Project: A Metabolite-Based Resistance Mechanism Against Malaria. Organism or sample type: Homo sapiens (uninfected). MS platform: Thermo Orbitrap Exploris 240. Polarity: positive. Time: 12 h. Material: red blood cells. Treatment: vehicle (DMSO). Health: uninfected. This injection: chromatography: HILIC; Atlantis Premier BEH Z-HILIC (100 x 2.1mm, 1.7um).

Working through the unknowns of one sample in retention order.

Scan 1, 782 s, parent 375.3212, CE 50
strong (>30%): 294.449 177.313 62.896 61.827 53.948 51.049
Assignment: Ion formula probably C20H43N2O4+. A better scan would help confirm this. Much of the strong signal is not assigned to this ion.

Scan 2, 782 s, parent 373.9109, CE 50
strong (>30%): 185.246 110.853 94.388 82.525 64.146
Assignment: Likely inorganic or metal-containing ion. A better scan would help confirm this.

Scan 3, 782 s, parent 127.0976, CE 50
strong (>30%): 127.098 [C5H11N4+ (precursor)] 110.071 [C5H8N3+ loss of NH3] 85.076 [C4H9N2+ loss of CH2N2] 68.050 [C4H6N+ loss of CH5N3]
medium (5-30%): 110.061
Assignment: Ion C5H11N4+, likely [M+H]+ of C5H10N4; structure open. Class: Organonitrogen compounds.
Candidates for C5H10N4 [M+H]+, with the chance of each: 2-(3-cyanopropyl)guanidine, N#CCCCN=C(N)N: 49%; 5,6-dihydro-1H-pyridazine-2-carboximidamide, N=C(N)N1C=CCCN1: 4%; none of these: 47%

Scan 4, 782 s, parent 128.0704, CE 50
strong (>30%): 128.071 [C6H10NO2+ (precursor)] 82.065 [C5H8N+ loss of CH2O2] 48.906
medium (5-30%): 81.687 67.596
Assignment: Ion C6H10NO2+, likely [M+H]+ of C6H9NO2; structure open. A better scan would help confirm this.
Candidates for C6H9NO2 [M+H]+, with the chance of each: 2,3,4,5-tetrahydropyridine-2-carboxylic acid, O=C(O)C1CCCC=N1: 25%; 4-Methylene-proline, C=C1CNC(C(=O)O)C1: 9%; 4-methyl-2,3-dihydro-1H-pyrrole-2-carboxylic acid, CC1=CNC(C(=O)O)C1: 9%; none of these: 57%

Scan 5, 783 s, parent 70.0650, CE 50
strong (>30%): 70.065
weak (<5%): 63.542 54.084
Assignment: Ion formula probably C4H8N+. A better scan would help confirm this.

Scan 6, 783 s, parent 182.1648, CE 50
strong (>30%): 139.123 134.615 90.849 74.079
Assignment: Ion formula probably C10H20N3+. A better scan would help confirm this. Much of the strong signal is not assigned to this ion.

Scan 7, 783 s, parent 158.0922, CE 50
strong (>30%): 158.092 [C6H12N3O2+ (precursor)] 112.087 [C5H10N3+ loss of CH2O2] 70.065 [C4H8N+ loss of C2H4N2O2]
medium (5-30%): 116.071 [C5H10NO2+ loss of CH2N2] 84.940 70.061
Assignment: Ion C6H12N3O2+, likely [M+H]+ of C6H11N3O2; structure open. Class: Carboxylic acids and derivatives.
Candidates for C6H11N3O2 [M+H]+, with the chance of each: 1-methanehydrazonoylpyrrolidine-2-carboxylic acid, NN=CN1CCCC1C(=O)O: 7%; 2-[carbamimidoyl(methyl)amino]but-3-enoic acid, C=CC(C(=O)O)N(C)C(=N)N: 4%; NC1=NCCCC(C(=O)O)N1: 3%; none of these: 86%

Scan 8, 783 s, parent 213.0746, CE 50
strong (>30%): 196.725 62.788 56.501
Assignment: Composition C6H14KN4O2+; not identified further. Another ion of the same compound would help confirm this. Much of the strong signal is not assigned to this ion.

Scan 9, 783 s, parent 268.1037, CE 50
strong (>30%): 136.061 [C5H6N5+ loss of C5H8O4]
medium (5-30%): 213.475 173.066 [C5H9N4O3+ loss of C5H5NO] 171.136 143.376 54.086 51.433 50.862
Assignment: Ion C10H14N5O4+, likely [M+H]+ of C10H13N5O4; structure open.
Candidates for C10H13N5O4 [M+H]+, with the chance of each: 2-(hydroxymethyl)-5-(2-imino-1H-purin-9-yl)oxolane-3,4-diol, N=c1nc2c(c[nH]1)ncn2C1OC(CO)C(O)C1O: 15%; Adenosine, Nc1ncnc2c1ncn2C1OC(CO)C(O)C1O: 6%; Nc1nncc2c1ncn2C1OC(CO)C(O)C1O: 4%; none of these: 75%

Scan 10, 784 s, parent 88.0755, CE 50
strong (>30%): 88.076 [C4H10NO+ (precursor)] 70.065 [C4H8N+ loss of H2O] 43.018 [C2H3O+ loss of C2H7N]
medium (5-30%): 44.009
Assignment: Ion C4H10NO+, likely [M+H]+ of C4H9NO; structure open.
Candidates for C4H9NO [M+H]+, with the chance of each: 2-(1-Aziridinyl)ethanol, OCCN1CC1: 14%; 3-aminobut-3-en-2-ol, C=C(N)C(C)O: 4%; none of these: 82%

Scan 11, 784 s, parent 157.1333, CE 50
strong (>30%): 114.091 [C6H12NO+ loss of C2H5N] 113.107 [C6H13N2+ loss of C2H4O] 70.065 [C4H8N+ loss of C4H9NO] 41.086
medium (5-30%): 83.814 77.277 51.671 46.839
Assignment: Ion C8H17N2O+, likely [M+H]+ of C8H16N2O; structure open.

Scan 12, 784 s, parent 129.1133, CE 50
strong (>30%): 112.100 70.065 [C4H8N+ loss of CH5N3]
medium (5-30%): 125.960 124.980 83.061 [C4H7N2+ loss of CH6N2]
Assignment: Ion C5H13N4+, likely [M+H]+ of C5H12N4; structure open.

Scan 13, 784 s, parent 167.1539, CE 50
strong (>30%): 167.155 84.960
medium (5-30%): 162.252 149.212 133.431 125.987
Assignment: Likely inorganic or metal-containing ion. A better scan would help confirm this. The spectrum may be mixed.

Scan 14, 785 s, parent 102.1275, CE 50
strong (>30%): 102.128 [C6H16N+ (precursor)]
medium (5-30%): 86.676 74.097 [C4H12N+ loss of C2H4] 58.235 58.065 [C3H8N+ loss of C3H8] 45.200
Assignment: Ion C6H16N+, likely [M+H]+ of C6H15N; structure open. Class: Organonitrogen compounds.
Candidates for C6H15N [M+H]+, with the chance of each: Triethylamine, CCN(CC)CC: 49%; none of these: 51%

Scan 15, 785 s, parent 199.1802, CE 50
strong (>30%): 100.075 [C5H10NO+ loss of C6H13N] 74.097 [C4H12N+ loss of C7H11NO] 72.044 [C3H6NO+ loss of C8H17N]
medium (5-30%): 107.186 97.222
Assignment: Ion C11H23N2O+, likely [M+H]+ of C11H22N2O; structure open. Class: Organic carbonic acids and derivatives.
Candidates for C11H22N2O [M+H]+, with the chance of each: 3-cyclohexyl-1,1-diethylurea, CCN(CC)C(=O)NC1CCCCC1: 20%; none of these: 80%

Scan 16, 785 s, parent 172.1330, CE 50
strong (>30%): 115.787 109.101 [C8H13+ loss of CH5NO2] 92.706 86.399 67.054 [C5H7+ loss of C4H11NO2] 45.720
Assignment: Composition C9H18NO2+; not identified further.

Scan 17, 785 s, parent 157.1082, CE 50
strong (>30%): 113.107 70.065 [C4H8N+ loss of C2H5N3O]
medium (5-30%): 150.951 118.915 98.059 [C5H8NO+ loss of CH5N3]
Assignment: Composition C6H13N4O+; not identified further. The spectrum may be mixed.
Candidates for C6H14N4O2 [M+H-H2O]+, with the chance of each: Arginine, NC(N)=NCCCC(N)C(=O)O: 30%; none of these: 70%

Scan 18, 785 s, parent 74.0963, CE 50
strong (>30%): 74.096 [C4H12N+ (precursor)]
medium (5-30%): 46.065 [C2H8N+ loss of C2H4]
weak (<5%): 56.049
Assignment: Composition C4H12N+; not identified further. Class: Organonitrogen compounds. May be an in-source fragment.

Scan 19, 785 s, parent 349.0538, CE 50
strong (>30%): 175.119 137.046 [C5H5N4O+]
medium (5-30%): 139.130 116.071 [C5H10NO2+] 97.028 [C5H5O2+] 70.065 [C4H8N+] 60.056 54.037
Assignment: [M+H]+ of C10H13N4O8P; a weak lead is Inosine-5'-monophosphate, O=c1nc[nH]c2c1ncn2C1OC(COP(=O)(O)O)C(O)C1O or something close to it. Class: Purine nucleotides. The spectrum may be mixed.
Candidates for C10H13N4O8P [M+H]+, with the chance of each: Inosine-5'-monophosphate, O=c1nc[nH]c2c1ncn2C1OC(COP(=O)(O)O)C(O)C1O: 32%; O=P(O)(O)OCC1OC(Oc2ncnc3nc[nH]c23)C(O)C1O: 4%; Inosine 2'-phosphate, O=c1nc[nH]c2c1ncn2C1OC(CO)C(O)C1OP(=O)(O)O: 4%; inosine 3'-monophosphate, O=P(O)(O)OC1C(CO)OC(n2cnc3c(O)ncnc32)C1O: 3%; none of these: 57%

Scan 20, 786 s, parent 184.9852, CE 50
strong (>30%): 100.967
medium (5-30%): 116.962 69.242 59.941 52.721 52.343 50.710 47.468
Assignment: Likely inorganic or metal-containing ion.

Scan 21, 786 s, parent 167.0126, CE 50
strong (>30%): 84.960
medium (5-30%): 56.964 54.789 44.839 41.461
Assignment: Likely inorganic or metal-containing ion.

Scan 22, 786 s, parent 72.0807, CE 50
strong (>30%): 72.081 [C4H10N+ (precursor)]
medium (5-30%): 61.906 55.054 [C4H7+ loss of NH3] 45.743 44.049 [C2H6N+ loss of C2H4] 40.850
Assignment: Ion C4H10N+, likely [M+H]+ of C4H9N; structure open.
